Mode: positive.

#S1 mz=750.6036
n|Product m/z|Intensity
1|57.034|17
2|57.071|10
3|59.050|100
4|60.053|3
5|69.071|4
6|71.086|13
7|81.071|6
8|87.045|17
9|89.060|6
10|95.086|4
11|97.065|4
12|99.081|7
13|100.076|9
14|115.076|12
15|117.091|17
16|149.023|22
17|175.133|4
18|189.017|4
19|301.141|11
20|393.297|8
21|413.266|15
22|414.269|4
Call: By mass alone: 117.091 C6H13O2+, 115.076 C6H11O2+, 100.076 C5H10NO+, 99.081 C6H11O+, 89.060 C4H9O2+, 87.045 C4H7O2+, 81.071 C6H9+, 71.086 C5H11+, 59.050 C3H7O+. Elutes at 41.8 min.

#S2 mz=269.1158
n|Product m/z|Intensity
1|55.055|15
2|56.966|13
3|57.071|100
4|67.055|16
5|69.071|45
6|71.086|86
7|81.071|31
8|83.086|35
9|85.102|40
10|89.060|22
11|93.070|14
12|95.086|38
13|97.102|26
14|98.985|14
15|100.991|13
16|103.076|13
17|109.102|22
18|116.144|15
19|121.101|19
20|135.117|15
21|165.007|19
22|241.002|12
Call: By mass alone: 135.117 C10H15+, 121.101 C9H13+, 116.144 C7H18N+, 109.102 C8H13+, 103.076 C5H11O2+, 97.102 C7H13+, 95.086 C7H11+, 93.070 C7H9+, 89.060 C4H9O2+, 85.102 C6H13+, 83.086 C6H11+, 81.071 C6H9+, 71.086 C5H11+, 69.071 C5H9+, 67.055 C5H7+. Commonly read as 89.060 (polyethylene glycol unit), though other structures fit. Elutes at 41.8 min.

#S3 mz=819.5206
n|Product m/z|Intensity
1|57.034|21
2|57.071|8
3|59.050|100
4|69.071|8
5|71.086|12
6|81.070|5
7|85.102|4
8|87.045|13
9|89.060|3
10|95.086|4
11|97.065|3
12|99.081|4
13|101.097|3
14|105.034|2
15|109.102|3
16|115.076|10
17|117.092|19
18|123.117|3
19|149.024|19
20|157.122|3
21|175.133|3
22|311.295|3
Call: By mass alone: 117.092 C6H13O2+, 115.076 C6H11O2+, 87.045 C4H7O2+, 71.086 C5H11+, 69.071 C5H9+, 59.050 C3H7O+, 57.071 C4H9+, 57.034 C3H5O+. Elutes at 41.8 min.

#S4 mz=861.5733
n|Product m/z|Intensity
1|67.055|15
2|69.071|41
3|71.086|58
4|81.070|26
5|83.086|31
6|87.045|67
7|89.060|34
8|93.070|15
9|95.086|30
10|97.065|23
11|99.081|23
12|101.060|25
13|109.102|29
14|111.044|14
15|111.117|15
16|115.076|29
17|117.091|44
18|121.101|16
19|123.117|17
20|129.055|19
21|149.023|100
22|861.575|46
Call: By mass alone: 129.055 C6H9O3+, 123.117 C9H15+, 121.101 C9H13+, 117.091 C6H13O2+, 115.076 C6H11O2+, 111.117 C8H15+, 111.044 C6H7O2+, 109.102 C8H13+, 101.060 C5H9O2+, 99.081 C6H11O+, 97.065 C6H9O+, 95.086 C7H11+, 93.070 C7H9+, 89.060 C4H9O2+, 87.045 C4H7O2+, 83.086 C6H11+, 81.070 C6H9+, 71.086 C5H11+, 69.071 C5H9+, 67.055 C5H7+. Commonly read as 89.060 (polyethylene glycol unit), though other structures fit. Elutes at 41.8 min.

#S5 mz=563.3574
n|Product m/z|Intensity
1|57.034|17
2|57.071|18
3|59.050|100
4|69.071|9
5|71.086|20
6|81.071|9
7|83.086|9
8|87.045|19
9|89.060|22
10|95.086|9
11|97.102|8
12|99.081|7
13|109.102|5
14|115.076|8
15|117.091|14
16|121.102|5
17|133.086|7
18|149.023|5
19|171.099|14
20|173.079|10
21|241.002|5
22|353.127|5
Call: By mass alone: 133.086 C6H13O3+, 117.091 C6H13O2+, 115.076 C6H11O2+, 109.102 C8H13+, 99.081 C6H11O+, 97.102 C7H13+, 95.086 C7H11+, 89.060 C4H9O2+, 87.045 C4H7O2+, 83.086 C6H11+, 81.071 C6H9+, 71.086 C5H11+, 69.071 C5H9+, 59.050 C3H7O+. Commonly read as 89.060 (polyethylene glycol unit), though other structures fit. Elutes at 41.8 min.

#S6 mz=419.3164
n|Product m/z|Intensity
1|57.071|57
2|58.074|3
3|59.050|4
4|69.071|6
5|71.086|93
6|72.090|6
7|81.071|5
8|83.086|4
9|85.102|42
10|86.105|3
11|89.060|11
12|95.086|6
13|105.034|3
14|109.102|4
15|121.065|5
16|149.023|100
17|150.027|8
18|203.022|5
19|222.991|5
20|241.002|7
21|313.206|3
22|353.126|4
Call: By mass alone: 95.086 C7H11+, 89.060 C4H9O2+, 85.102 C6H13+, 81.071 C6H9+, 71.086 C5H11+, 69.071 C5H9+. Elutes at 41.8 min.

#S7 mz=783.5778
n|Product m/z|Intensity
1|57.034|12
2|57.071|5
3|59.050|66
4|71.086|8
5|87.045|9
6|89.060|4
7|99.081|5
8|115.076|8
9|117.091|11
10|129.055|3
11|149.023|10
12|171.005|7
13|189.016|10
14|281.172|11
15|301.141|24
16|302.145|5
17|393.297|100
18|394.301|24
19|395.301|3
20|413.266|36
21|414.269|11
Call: By mass alone: 117.091 C6H13O2+, 115.076 C6H11O2+, 99.081 C6H11O+, 87.045 C4H7O2+, 71.086 C5H11+, 59.050 C3H7O+, 57.034 C3H5O+. Elutes at 41.8 min.

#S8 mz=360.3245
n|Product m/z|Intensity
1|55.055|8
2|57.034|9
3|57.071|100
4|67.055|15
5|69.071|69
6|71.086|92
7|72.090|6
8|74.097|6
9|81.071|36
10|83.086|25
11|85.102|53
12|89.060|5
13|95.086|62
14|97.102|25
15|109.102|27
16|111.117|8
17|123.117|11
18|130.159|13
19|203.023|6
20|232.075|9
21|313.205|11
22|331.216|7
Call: By mass alone: 130.159 C8H20N+, 123.117 C9H15+, 111.117 C8H15+, 109.102 C8H13+, 97.102 C7H13+, 95.086 C7H11+, 89.060 C4H9O2+, 85.102 C6H13+, 83.086 C6H11+, 81.071 C6H9+, 74.097 C4H12N+, 71.086 C5H11+, 69.071 C5H9+, 67.055 C5H7+. Elutes at 41.8 min.

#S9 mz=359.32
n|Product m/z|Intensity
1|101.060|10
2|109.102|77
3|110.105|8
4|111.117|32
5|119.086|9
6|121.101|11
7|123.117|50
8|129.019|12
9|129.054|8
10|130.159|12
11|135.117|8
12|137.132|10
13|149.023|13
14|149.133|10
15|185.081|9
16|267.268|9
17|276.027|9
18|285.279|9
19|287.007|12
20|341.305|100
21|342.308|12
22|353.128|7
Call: By mass alone: 149.133 C11H17+, 135.117 C10H15+, 123.117 C9H15+, 121.101 C9H13+, 119.086 C9H11+, 111.117 C8H15+, 109.102 C8H13+, 101.060 C5H9O2+. Elutes at 41.8 min.

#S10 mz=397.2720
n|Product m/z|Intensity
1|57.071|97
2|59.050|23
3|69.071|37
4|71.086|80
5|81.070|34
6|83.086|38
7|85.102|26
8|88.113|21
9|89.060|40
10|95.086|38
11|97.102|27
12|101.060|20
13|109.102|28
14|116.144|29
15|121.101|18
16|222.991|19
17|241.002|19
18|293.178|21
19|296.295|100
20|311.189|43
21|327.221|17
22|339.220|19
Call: By mass alone: 121.101 C9H13+, 116.144 C7H18N+, 109.102 C8H13+, 101.060 C5H9O2+, 97.102 C7H13+, 95.086 C7H11+, 89.060 C4H9O2+, 88.113 C5H14N+, 85.102 C6H13+, 83.086 C6H11+, 81.070 C6H9+, 71.086 C5H11+, 69.071 C5H9+, 59.050 C3H7O+. Commonly read as 89.060 (polyethylene glycol unit), though other structures fit. Elutes at 41.8 min.

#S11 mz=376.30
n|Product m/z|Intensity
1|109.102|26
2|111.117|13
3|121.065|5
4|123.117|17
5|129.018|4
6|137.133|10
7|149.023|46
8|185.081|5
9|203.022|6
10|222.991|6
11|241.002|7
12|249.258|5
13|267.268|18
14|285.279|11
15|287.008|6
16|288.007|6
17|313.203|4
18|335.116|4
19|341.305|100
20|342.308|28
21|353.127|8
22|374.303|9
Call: By mass alone: 137.133 C10H17+, 123.117 C9H15+, 121.065 C8H9O+, 111.117 C8H15+, 109.102 C8H13+. Elutes at 41.8 min.

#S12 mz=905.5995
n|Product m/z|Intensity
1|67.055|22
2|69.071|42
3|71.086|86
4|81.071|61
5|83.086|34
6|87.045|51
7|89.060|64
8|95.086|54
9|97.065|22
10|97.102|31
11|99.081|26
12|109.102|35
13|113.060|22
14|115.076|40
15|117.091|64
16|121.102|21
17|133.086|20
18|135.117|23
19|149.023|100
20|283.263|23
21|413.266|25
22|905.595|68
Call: By mass alone: 135.117 C10H15+, 133.086 C6H13O3+, 121.102 C9H13+, 117.091 C6H13O2+, 115.076 C6H11O2+, 113.060 C6H9O2+, 109.102 C8H13+, 99.081 C6H11O+, 97.102 C7H13+, 97.065 C6H9O+, 95.086 C7H11+, 89.060 C4H9O2+, 87.045 C4H7O2+, 83.086 C6H11+, 81.071 C6H9+, 71.086 C5H11+, 69.071 C5H9+, 67.055 C5H7+. Commonly read as 133.086 (polyethylene glycol unit), 89.060 (polyethylene glycol unit), though other structures fit. Elutes at 41.8 min.

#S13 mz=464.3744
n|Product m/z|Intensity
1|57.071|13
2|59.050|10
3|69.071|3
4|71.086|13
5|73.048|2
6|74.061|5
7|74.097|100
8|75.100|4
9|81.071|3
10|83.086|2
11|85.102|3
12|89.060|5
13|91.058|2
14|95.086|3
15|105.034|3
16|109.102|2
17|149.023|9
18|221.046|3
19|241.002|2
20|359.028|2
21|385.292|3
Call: By mass alone: 89.060 C4H9O2+, 74.097 C4H12N+, 71.086 C5H11+, 59.050 C3H7O+. Elutes at 41.8 min.

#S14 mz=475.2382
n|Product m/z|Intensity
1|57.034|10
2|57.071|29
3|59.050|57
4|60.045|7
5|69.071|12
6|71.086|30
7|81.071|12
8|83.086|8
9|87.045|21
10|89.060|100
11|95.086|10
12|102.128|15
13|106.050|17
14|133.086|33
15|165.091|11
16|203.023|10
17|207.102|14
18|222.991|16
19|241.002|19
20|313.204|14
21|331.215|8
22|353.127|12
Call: By mass alone: 133.086 C6H13O3+, 106.050 C3H8NO3+, 102.128 C6H16N+, 95.086 C7H11+, 89.060 C4H9O2+, 87.045 C4H7O2+, 83.086 C6H11+, 81.071 C6H9+, 71.086 C5H11+, 69.071 C5H9+, 60.045 C2H6NO+, 59.050 C3H7O+, 57.034 C3H5O+. Commonly read as 133.086 (polyethylene glycol unit), 89.060 (polyethylene glycol unit), though other structures fit. Elutes at 41.8 min.

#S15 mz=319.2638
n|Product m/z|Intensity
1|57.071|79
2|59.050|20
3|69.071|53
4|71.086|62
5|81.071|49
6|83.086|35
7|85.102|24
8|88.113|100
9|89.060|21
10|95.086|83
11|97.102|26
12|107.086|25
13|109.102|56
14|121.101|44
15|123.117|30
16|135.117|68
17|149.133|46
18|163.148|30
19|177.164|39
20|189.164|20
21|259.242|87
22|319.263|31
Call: By mass alone: 149.133 C11H17+, 135.117 C10H15+, 123.117 C9H15+, 121.101 C9H13+, 109.102 C8H13+, 107.086 C8H11+, 97.102 C7H13+, 95.086 C7H11+, 89.060 C4H9O2+, 88.113 C5H14N+, 85.102 C6H13+, 83.086 C6H11+, 81.071 C6H9+, 71.086 C5H11+, 69.071 C5H9+, 59.050 C3H7O+. Commonly read as 89.060 (polyethylene glycol unit), though other structures fit. Elutes at 41.8 min.

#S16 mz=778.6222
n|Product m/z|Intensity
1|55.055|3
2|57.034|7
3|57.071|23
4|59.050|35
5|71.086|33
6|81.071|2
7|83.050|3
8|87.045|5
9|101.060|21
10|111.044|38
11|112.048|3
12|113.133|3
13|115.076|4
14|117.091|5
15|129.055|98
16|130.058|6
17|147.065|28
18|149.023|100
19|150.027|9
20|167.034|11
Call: By mass alone: 129.055 C6H9O3+, 117.091 C6H13O2+, 111.044 C6H7O2+, 101.060 C5H9O2+, 71.086 C5H11+, 59.050 C3H7O+, 57.034 C3H5O+. Elutes at 41.9 min.

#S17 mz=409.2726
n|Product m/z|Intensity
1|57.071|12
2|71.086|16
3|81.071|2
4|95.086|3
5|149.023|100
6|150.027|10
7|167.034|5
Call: By mass alone: 71.086 C5H11+. Elutes at 41.9 min.

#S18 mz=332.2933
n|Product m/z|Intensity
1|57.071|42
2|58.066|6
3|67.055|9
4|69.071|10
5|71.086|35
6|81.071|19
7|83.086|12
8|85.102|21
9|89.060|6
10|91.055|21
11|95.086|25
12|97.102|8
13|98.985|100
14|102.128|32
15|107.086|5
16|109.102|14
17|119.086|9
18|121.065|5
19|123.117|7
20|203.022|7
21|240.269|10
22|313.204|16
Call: By mass alone: 123.117 C9H15+, 121.065 C8H9O+, 119.086 C9H11+, 109.102 C8H13+, 107.086 C8H11+, 102.128 C6H16N+, 97.102 C7H13+, 95.086 C7H11+, 91.055 C7H7+, 89.060 C4H9O2+, 85.102 C6H13+, 83.086 C6H11+, 81.071 C6H9+, 71.086 C5H11+, 69.071 C5H9+, 67.055 C5H7+. Commonly read as 91.055 (benzyl or tropylium), though other structures fit. Elutes at 41.9 min.

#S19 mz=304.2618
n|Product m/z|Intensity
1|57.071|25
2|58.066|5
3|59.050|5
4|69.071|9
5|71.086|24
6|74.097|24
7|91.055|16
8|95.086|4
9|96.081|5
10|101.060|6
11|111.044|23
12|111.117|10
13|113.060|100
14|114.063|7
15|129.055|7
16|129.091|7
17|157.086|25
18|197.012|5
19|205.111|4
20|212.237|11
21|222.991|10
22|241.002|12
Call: By mass alone: 111.117 C8H15+, 101.060 C5H9O2+, 91.055 C7H7+, 74.097 C4H12N+, 71.086 C5H11+, 69.071 C5H9+, 59.050 C3H7O+. Commonly read as 91.055 (benzyl or tropylium), though other structures fit. Elutes at 41.9 min.

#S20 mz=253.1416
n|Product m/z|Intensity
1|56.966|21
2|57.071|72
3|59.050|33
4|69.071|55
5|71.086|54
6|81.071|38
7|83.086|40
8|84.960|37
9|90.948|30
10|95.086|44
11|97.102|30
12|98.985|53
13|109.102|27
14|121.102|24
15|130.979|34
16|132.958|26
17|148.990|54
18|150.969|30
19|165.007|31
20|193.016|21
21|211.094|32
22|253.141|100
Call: By mass alone: 109.102 C8H13+, 97.102 C7H13+, 95.086 C7H11+, 83.086 C6H11+, 81.071 C6H9+, 71.086 C5H11+, 69.071 C5H9+. Elutes at 41.9 min.

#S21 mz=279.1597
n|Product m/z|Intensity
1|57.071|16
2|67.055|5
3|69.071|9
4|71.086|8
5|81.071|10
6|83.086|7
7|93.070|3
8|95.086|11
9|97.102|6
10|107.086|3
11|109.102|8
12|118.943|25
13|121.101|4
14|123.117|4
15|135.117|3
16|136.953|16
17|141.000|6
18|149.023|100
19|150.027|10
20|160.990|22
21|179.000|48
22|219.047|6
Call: By mass alone: 109.102 C8H13+, 97.102 C7H13+, 95.086 C7H11+, 83.086 C6H11+, 81.071 C6H9+, 71.086 C5H11+, 69.071 C5H9+, 57.071 C4H9+. Elutes at 41.9 min.

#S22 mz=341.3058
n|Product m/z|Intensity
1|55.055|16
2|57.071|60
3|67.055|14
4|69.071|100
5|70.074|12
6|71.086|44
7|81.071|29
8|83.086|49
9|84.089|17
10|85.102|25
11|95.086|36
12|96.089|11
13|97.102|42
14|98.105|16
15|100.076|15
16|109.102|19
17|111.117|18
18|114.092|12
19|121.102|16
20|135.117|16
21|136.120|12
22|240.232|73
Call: By mass alone: 135.117 C10H15+, 121.102 C9H13+, 114.092 C6H12NO+, 111.117 C8H15+, 109.102 C8H13+, 100.076 C5H10NO+, 97.102 C7H13+, 95.086 C7H11+, 85.102 C6H13+, 83.086 C6H11+, 81.071 C6H9+, 71.086 C5H11+, 69.071 C5H9+, 67.055 C5H7+, 57.071 C4H9+. Elutes at 41.9 min.

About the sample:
Organism or sample type: Theonella swinhoei
Instrument: Q Exactive
Preparation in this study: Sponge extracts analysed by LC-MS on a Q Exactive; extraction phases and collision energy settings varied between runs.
Title: Theonella swinhoei (white chemotype)
